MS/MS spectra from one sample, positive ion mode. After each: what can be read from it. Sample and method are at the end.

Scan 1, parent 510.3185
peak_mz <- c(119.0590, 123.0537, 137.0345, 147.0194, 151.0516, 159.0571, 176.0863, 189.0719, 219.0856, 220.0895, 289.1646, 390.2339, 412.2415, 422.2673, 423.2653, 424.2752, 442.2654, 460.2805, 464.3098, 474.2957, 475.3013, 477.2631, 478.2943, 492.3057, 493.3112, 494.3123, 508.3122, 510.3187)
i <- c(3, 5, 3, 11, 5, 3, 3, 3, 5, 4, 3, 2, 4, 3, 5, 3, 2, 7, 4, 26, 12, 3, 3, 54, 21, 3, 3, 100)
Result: Precursor loses H2O to 492.3057, 2 H2O to 474.2957. Formula: undetermined. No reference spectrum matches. Elutes at 4.1 min.

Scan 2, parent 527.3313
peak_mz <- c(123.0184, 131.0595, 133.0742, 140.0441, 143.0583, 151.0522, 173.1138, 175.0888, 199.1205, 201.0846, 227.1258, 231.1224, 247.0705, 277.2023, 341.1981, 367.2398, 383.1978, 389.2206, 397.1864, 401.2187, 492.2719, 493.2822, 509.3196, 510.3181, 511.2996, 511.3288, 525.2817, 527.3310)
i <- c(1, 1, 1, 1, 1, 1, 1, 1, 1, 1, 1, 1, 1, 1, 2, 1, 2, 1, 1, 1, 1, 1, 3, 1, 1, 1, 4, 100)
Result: Precursor loses H2O to 509.3196. Fragments with one fitting formula: 131.0595 C8H7N2+, 123.0184 C5H3N2O2+. Formula: undetermined. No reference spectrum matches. Elutes at 4.2 min.

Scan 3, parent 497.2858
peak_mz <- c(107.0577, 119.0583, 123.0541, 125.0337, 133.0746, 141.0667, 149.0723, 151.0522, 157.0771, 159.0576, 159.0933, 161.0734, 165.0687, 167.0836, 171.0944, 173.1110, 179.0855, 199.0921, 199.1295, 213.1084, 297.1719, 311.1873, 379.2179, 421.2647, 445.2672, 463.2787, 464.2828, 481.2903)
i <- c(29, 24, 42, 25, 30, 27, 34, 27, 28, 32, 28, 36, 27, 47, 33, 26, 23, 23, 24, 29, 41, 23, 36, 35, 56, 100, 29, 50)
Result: Fragments with one fitting formula: 125.0337 C5H5N2O2+. Formula: undetermined. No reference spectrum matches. Elutes at 4.2 min.

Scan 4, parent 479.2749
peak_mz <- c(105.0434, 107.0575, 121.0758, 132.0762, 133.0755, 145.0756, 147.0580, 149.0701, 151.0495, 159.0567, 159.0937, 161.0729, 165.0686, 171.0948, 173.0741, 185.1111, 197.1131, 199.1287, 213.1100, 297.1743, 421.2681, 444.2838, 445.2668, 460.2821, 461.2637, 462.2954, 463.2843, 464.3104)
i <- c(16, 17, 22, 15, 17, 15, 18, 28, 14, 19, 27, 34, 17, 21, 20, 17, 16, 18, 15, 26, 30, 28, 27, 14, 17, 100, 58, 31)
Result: Precursor loses H2O to 461.2637. Fragments with one fitting formula: 145.0756 C9H9N2+, 133.0755 C8H9N2+, 121.0758 C7H9N2+. Formula: undetermined. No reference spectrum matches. Elutes at 4.3 min.

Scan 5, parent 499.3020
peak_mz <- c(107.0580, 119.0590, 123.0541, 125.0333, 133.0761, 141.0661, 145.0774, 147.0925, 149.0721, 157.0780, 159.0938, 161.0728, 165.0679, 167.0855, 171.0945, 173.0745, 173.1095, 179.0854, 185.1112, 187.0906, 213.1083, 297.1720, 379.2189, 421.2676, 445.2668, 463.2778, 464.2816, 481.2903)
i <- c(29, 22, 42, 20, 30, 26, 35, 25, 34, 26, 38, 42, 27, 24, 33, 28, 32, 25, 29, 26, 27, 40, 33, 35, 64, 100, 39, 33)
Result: Precursor loses H2O to 481.2903. Fragments with one fitting formula: 141.0661 C6H9N2O2+, 133.0761 C8H9N2+. Formula: undetermined. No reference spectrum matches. Elutes at 4.3 min.

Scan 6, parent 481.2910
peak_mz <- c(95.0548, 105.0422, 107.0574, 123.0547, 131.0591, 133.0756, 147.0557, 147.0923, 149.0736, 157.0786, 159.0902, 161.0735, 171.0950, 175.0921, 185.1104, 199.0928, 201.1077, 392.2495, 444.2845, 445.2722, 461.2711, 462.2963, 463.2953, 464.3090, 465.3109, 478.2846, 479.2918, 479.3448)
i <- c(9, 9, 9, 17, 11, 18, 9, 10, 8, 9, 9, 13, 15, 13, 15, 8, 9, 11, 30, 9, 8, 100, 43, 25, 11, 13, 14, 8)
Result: Fragments with one fitting formula: 133.0756 C8H9N2+. Formula: undetermined. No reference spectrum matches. Elutes at 4.3 min.

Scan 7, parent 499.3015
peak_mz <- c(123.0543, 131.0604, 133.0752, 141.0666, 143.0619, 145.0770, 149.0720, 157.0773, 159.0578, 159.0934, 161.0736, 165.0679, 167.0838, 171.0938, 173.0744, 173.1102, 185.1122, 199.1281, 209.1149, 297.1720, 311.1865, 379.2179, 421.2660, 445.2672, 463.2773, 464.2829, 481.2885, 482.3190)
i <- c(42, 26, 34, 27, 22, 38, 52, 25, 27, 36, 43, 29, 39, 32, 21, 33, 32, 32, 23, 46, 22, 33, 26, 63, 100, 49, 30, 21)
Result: Precursor loses H2O to 481.2885, 2 H2O to 463.2773, 3 H2O to 445.2672. Fragments with one fitting formula: 133.0752 C8H9N2+, 131.0604 C8H7N2+. Formula: undetermined. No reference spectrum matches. Elutes at 4.3 min.

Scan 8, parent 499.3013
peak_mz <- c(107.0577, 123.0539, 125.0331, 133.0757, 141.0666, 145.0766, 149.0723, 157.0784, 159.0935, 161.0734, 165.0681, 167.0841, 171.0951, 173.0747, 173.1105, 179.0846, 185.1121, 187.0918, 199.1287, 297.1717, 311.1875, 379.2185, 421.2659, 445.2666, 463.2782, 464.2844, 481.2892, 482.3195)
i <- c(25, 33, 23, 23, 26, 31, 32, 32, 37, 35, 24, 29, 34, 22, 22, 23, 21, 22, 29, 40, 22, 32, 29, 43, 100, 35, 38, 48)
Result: Precursor loses H2O to 481.2892, 2 H2O to 463.2782, 3 H2O to 445.2666. Fragments with one fitting formula: 133.0757 C8H9N2+. Formula: undetermined. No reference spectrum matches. Elutes at 4.3 min.

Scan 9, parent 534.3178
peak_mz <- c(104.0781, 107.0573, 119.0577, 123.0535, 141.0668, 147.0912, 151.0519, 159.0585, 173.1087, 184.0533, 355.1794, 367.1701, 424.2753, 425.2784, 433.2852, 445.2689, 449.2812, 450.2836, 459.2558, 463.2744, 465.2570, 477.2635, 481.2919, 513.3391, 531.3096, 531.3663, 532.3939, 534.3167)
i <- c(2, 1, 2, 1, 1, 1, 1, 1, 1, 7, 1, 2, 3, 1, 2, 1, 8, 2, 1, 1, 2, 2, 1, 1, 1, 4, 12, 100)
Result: Fragments with one fitting formula: 147.0912 C9H11N2+. Formula: undetermined. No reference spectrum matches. Elutes at 4.4 min.

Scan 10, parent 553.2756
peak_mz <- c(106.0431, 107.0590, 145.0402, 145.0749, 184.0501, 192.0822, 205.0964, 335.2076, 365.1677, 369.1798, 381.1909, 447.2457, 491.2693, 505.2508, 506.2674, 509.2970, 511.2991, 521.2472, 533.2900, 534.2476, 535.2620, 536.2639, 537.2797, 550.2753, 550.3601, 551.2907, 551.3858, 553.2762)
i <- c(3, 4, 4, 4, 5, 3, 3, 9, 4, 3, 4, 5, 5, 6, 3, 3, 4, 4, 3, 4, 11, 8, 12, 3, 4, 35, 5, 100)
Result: Precursor loses H2O to 535.2620, CH4O to 521.2472. Formula: undetermined. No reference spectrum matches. Elutes at 4.5 min.

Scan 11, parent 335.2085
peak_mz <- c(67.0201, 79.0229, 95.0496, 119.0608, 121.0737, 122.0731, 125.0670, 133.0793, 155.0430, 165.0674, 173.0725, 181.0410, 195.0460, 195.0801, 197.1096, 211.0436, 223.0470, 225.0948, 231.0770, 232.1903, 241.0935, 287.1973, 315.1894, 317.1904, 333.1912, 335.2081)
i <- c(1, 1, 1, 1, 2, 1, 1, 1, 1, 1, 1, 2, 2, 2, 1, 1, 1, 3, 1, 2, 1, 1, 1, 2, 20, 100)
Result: Fragments with one fitting formula: 119.0608 C7H7N2+, 95.0496 C6H7O+. Tentative formulas, best first: C17H27N4O3+ 0.11. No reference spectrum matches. Elutes at 4.5 min.

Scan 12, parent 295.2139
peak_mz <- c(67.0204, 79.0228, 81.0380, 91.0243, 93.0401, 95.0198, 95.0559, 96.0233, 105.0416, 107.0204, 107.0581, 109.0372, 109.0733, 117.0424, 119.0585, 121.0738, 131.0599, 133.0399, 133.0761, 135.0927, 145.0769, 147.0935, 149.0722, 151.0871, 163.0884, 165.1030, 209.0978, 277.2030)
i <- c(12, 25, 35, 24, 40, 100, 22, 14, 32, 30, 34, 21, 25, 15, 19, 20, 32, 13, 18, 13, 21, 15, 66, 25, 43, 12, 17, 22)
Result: Precursor loses H2O to 277.2030. Fragments with one fitting formula: 133.0761 C8H9N2+, 131.0599 C8H7N2+. Formula: undetermined. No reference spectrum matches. Elutes at 4.5 min.

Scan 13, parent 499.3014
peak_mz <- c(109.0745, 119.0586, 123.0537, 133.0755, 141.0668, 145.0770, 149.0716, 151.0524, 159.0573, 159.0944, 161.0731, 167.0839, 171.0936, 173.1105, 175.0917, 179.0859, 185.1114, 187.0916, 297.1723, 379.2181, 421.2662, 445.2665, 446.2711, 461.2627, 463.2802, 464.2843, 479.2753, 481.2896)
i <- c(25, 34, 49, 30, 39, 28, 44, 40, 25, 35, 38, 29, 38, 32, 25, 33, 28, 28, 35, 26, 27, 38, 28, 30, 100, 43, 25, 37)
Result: Precursor loses H2O to 481.2896, 2 H2O to 463.2802. Fragments with one fitting formula: 133.0755 C8H9N2+. Formula: undetermined. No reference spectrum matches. Elutes at 4.5 min.

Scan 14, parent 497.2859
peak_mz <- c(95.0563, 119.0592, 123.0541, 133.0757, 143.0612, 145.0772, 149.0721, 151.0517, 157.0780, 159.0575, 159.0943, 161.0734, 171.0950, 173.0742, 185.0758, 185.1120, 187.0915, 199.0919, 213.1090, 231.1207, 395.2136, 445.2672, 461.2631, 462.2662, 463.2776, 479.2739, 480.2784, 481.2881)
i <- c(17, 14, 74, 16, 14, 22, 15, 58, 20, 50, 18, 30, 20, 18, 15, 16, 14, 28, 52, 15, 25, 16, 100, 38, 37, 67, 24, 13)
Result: Precursor loses H2O to 479.2739, 2 H2O to 461.2631. Fragments with one fitting formula: 133.0757 C8H9N2+. Formula: undetermined. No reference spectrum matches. Elutes at 4.6 min.

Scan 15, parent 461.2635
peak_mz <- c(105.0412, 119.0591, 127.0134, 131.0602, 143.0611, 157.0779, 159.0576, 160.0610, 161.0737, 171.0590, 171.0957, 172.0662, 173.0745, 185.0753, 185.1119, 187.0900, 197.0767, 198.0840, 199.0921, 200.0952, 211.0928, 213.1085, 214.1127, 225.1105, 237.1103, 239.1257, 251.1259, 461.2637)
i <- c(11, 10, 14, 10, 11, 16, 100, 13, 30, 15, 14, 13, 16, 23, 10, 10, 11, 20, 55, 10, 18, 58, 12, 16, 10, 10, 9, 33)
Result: Fragments with one fitting formula: 131.0602 C8H7N2+. Formula: undetermined. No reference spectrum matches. Elutes at 4.6 min.

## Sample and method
Sample origin: Tricholoma inamoenum
Instrument: impact HD
Run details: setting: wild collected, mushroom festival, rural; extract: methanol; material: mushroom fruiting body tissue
Data set: Mount Pisgah Mushrooms 2019 Samples
